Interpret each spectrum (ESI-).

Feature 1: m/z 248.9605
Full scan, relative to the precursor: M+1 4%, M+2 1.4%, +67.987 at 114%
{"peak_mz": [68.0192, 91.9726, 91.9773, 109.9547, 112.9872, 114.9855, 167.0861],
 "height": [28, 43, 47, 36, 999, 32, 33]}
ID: Reads as inorganic or metal-containing ion. A better scan would help confirm this. RT 691 s. Collision energy 53.

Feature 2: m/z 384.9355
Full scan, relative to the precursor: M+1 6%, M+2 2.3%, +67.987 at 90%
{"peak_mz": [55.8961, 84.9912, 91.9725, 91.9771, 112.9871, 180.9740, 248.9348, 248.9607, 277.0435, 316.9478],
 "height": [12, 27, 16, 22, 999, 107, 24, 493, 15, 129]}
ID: Reads as salt cluster ion (C6O6F9Na2-). RT 691 s. Collision energy 53.

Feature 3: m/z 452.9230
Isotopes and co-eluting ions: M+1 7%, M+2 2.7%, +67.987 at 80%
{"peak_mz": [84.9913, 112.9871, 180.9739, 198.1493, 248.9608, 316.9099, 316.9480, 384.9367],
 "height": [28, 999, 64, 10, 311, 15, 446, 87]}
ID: Reads as inorganic or metal-containing ion. RT 691 s. Collision energy 53.

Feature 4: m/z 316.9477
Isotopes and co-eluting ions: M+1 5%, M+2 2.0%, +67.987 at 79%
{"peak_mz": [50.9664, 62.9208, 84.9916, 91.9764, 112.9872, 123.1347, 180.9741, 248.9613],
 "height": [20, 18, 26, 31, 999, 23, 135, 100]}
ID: Reads as salt cluster ion (C5HO6F6Na2-). RT 691 s. Collision energy 53.

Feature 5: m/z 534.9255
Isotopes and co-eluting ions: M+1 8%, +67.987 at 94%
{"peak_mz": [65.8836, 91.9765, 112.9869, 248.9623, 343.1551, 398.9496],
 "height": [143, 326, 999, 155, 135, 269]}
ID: Reads as inorganic or metal-containing ion. RT 692 s. Collision energy 53.

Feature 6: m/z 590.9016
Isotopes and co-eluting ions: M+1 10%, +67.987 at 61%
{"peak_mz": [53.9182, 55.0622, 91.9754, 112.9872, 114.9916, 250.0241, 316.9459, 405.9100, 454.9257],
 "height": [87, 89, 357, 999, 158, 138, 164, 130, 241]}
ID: Reads as inorganic or metal-containing ion. RT 692 s. Collision energy 53.

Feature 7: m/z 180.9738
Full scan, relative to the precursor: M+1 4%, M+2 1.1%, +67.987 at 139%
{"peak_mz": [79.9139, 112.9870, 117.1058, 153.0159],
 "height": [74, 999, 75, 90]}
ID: Reads as inorganic or metal-containing ion. RT 692 s. Collision energy 53.

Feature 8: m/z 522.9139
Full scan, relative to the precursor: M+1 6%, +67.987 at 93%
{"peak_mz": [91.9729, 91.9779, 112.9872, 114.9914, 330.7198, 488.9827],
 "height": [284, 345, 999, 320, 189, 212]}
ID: Reads as inorganic or metal-containing ion. RT 692 s. Collision energy 53.

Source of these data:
Organism: Rattus norvegicus
Acquired on: Thermo Q Exactive Orbitrap
Treatment: fluoxetine
Material: serum
Time: 3 weeks treatment
Health: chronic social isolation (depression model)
Dose: 15 mg/kg/day
Run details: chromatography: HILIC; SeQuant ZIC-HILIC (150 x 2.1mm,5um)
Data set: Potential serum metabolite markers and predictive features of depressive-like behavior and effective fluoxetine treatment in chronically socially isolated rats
